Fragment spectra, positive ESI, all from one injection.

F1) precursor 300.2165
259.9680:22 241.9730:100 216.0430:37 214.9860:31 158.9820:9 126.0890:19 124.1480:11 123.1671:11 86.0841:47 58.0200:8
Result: Best ion formula, uncertain: C16H30NO4+. This scan alone may not settle the call. Much of the strong signal is not assigned to this ion. Retention time: 354 s.

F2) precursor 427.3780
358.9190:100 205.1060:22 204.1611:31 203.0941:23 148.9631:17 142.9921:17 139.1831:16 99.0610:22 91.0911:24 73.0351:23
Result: Ion formula C26H51O4+; adduct and structure open. This scan alone may not settle the call. Much of the strong signal is not assigned to this ion. Retention time: 354 s.

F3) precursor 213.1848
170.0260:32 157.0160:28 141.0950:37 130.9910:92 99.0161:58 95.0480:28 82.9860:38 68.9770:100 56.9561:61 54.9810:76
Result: Best ion formula, uncertain: C13H25O2+. Much of the strong signal is not assigned to this ion. Retention time: 354 s.

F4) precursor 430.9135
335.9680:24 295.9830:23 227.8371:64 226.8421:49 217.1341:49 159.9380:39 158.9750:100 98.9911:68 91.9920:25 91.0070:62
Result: Reads as salt cluster ion (C6H6O12Na7+). This scan alone may not settle the call. Retention time: 354 s.

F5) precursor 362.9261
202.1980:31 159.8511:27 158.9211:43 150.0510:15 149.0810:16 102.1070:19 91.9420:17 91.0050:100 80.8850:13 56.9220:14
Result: Reads as inorganic or metal-containing ion. Retention time: 355 s.

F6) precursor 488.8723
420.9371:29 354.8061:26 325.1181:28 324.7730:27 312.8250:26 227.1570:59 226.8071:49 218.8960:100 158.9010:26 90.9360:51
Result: Reads as inorganic or metal-containing ion. Retention time: 355 s.

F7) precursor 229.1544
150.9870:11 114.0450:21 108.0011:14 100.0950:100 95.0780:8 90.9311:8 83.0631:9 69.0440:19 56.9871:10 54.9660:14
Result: Best ion formula, uncertain: C11H21N2O3+. This scan alone may not settle the call. Much of the strong signal is not assigned to this ion. Retention time: 355 s.

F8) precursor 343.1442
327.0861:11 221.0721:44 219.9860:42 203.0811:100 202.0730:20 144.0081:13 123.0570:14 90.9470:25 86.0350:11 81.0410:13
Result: Best ion formula, uncertain: C22H19N2O2+. Retention time: 355 s.

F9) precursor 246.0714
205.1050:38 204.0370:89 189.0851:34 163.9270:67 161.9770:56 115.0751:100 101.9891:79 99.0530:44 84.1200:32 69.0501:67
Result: Formula: undetermined. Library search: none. Retention time: 356 s.

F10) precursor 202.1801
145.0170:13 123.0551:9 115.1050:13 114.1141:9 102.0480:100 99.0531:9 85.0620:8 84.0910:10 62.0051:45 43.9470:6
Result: Best ion formula, uncertain: C11H24NO2+. Retention time: 356 s.

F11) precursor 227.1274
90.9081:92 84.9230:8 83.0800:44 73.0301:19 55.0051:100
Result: Best ion formula, uncertain: C12H19O4+. This scan alone may not settle the call. Much of the strong signal is not assigned to this ion. Retention time: 356 s.

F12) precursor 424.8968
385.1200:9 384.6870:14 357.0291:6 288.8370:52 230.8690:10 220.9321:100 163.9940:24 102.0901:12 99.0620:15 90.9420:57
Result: Reads as inorganic or metal-containing ion. This scan alone may not settle the call. Retention time: 356 s.

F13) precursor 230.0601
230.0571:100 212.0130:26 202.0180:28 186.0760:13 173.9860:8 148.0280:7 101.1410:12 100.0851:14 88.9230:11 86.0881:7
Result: Formula: undetermined. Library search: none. Retention time: 356 s.

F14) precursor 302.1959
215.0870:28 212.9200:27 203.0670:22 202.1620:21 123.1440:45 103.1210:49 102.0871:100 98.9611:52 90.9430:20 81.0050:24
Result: Best ion formula, uncertain: C15H28NO5+. Much of the strong signal is not assigned to this ion. Retention time: 356 s.

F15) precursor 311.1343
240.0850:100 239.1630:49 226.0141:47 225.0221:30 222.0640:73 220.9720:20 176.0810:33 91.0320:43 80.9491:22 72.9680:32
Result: Reads as siloxane background ion. This scan alone may not settle the call. Retention time: 356 s.

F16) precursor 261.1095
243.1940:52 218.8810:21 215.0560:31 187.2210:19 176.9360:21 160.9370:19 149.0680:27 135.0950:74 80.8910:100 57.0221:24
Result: Formula: undetermined. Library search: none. Retention time: 357 s.

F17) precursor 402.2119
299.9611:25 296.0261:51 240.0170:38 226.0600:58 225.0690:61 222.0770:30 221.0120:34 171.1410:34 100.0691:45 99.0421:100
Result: Reads as siloxane background ion. This scan alone may not settle the call. Retention time: 357 s.

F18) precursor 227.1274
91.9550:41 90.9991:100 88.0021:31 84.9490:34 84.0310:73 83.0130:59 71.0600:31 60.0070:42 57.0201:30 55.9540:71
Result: Best ion formula, uncertain: C12H19O4+. This scan alone may not settle the call. Much of the strong signal is not assigned to this ion. Retention time: 357 s.

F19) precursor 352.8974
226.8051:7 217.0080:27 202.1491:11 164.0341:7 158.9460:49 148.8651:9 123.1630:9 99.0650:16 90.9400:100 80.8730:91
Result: Reads as inorganic or metal-containing ion. This scan alone may not settle the call. Retention time: 357 s.

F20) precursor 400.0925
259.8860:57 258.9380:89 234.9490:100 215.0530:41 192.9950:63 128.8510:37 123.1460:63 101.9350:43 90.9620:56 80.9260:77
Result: Formula: undetermined. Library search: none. Retention time: 357 s.

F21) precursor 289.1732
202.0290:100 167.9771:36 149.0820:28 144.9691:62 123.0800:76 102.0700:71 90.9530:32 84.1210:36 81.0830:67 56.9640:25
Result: Formula: undetermined. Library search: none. Retention time: 357 s.

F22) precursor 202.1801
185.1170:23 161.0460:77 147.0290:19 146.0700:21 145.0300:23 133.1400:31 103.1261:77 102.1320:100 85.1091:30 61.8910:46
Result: Best ion formula, uncertain: C11H24NO2+. Much of the strong signal is not assigned to this ion. Retention time: 358 s.

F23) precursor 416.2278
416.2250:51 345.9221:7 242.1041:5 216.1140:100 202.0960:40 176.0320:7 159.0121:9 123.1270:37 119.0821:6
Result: Best ion formula, uncertain: C20H34NO8+. This scan alone may not settle the call. Retention time: 358 s.
Peak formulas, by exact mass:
216.1140: C14H16O2+•
416.2250: precursor

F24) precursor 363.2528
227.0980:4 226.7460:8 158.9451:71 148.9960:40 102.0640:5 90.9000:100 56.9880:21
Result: Best ion formula, uncertain: C22H35O4+. Much of the strong signal is not assigned to this ion. Retention time: 358 s.

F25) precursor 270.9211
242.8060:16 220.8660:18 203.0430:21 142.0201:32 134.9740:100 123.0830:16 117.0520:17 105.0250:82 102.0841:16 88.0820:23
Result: Formula: undetermined. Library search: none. Retention time: 358 s.

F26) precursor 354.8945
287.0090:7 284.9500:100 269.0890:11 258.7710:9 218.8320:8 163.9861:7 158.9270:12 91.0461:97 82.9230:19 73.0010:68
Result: Reads as inorganic or metal-containing ion. This scan alone may not settle the call. Retention time: 359 s.

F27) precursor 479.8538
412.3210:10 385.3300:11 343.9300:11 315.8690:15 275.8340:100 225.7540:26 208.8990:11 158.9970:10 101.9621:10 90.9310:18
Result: Reads as inorganic or metal-containing ion. Retention time: 359 s.

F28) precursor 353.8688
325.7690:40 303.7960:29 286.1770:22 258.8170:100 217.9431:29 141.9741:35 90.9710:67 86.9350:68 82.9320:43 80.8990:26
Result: Reads as inorganic or metal-containing ion. Retention time: 359 s.

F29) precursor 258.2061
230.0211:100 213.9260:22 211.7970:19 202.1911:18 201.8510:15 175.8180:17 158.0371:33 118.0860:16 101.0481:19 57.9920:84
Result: Best ion formula, uncertain: C14H28NO3+. Retention time: 359 s.

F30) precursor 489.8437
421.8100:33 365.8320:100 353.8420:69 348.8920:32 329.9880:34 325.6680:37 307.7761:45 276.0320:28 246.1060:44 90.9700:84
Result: Reads as inorganic or metal-containing ion. Retention time: 359 s.

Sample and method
Organism: Homo sapiens
Mass spectrometer: Orbitrap Eclipse
Method: MS/MS in quadrupole linear ion trap
Material: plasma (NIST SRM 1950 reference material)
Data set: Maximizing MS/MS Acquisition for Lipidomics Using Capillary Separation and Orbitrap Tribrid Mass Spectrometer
Keywords: lipidomics, nanoLC, tribrid instrument
